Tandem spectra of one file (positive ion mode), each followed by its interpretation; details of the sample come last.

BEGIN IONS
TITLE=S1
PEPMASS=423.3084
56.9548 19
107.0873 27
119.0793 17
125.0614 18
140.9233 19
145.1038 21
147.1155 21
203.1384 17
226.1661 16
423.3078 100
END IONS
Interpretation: No annotation. Elutes at 7.0 min.

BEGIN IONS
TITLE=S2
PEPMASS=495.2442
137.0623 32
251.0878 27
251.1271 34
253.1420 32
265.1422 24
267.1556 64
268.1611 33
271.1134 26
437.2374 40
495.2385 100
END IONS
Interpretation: Unassigned. Elutes at 3.0 min.

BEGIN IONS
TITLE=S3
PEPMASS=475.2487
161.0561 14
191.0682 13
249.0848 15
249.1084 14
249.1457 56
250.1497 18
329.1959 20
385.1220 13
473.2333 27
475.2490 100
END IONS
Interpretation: Unassigned. Elutes at 3.8 min.

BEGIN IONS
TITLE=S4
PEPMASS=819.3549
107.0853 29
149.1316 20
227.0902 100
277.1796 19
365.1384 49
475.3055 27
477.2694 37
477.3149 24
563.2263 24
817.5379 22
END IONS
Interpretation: By mass alone: 149.1316 C11H17+, 107.0853 C8H11+. Elutes at 5.9 min.

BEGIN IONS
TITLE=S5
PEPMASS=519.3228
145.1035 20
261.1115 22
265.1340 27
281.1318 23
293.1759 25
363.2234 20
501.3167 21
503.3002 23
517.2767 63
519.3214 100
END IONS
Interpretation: Unassigned. Elutes at 4.3 min.

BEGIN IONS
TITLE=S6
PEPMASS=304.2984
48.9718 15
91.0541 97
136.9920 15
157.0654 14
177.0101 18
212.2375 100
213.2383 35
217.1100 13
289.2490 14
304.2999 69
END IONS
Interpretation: Best ion formula, uncertain: C21H38N+. Elutes at 5.4 min.

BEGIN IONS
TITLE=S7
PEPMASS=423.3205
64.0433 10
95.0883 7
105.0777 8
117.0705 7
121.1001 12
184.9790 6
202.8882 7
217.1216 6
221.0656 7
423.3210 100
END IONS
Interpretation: By mass alone: 117.0705 C9H9+. Elutes at 7.6 min.

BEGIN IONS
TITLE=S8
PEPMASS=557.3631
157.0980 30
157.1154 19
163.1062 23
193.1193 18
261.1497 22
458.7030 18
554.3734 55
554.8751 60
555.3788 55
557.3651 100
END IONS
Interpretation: Not annotated. Elutes at 6.6 min.

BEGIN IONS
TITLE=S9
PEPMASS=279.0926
128.0633 8
133.0238 17
163.1163 9
173.0512 28
174.0546 9
183.0356 24
201.0457 100 C12H10OP+ from *P(=O)(c1ccccc1)c1ccccc1
219.0536 16
277.1797 12
279.0943 43 C18H16OP+ precursor
END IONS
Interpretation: Likely Triphenylphosphine oxide, O=P(c1ccccc1)(c1ccccc1)c1ccccc1 (C18H15OP, [M+H]+). Class: Benzene and substituted derivatives. Confidence 0.82. Elutes at 4.5 min.
Chance of each structure for C18H15OP [M+H]+: 0.82 Triphenylphosphine oxide, O=P(c1ccccc1)(c1ccccc1)c1ccccc1; 0.18 something else

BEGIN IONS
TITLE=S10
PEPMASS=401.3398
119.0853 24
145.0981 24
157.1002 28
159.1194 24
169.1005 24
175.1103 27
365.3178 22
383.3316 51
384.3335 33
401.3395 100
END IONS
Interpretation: The ion is C27H45O2+. Much of the strong signal is not assigned to this ion. Elutes at 7.7 min.

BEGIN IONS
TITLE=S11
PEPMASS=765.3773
125.0991 7
184.0725 9
227.1285 7 C12H19O4+
265.0048 11
283.0176 100 C6H13NaO9P+
284.0195 10
483.3702 10
505.3487 35 C28H50NaO6+
506.3496 10
765.3777 22 C34H63NaO15P+ precursor
END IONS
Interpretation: Probably PI 25:1;O2, C34H63O15P, as [M+Na]+. Confidence 0.83. Elutes at 6.0 min.

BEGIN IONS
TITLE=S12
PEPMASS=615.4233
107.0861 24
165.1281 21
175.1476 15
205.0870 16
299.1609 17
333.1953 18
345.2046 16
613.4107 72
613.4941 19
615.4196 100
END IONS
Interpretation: By mass alone: 165.1281 C11H17O+, 107.0861 C8H11+. Elutes at 6.6 min.

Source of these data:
Source given for the study: Homo sapiens
MS platform: maXis
Preparation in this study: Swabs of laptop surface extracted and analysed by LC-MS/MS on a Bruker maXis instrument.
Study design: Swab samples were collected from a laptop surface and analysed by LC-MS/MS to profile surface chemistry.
Material: laptop surface swab
Setting: laptop surface
Data set: laptop v3
MassIVE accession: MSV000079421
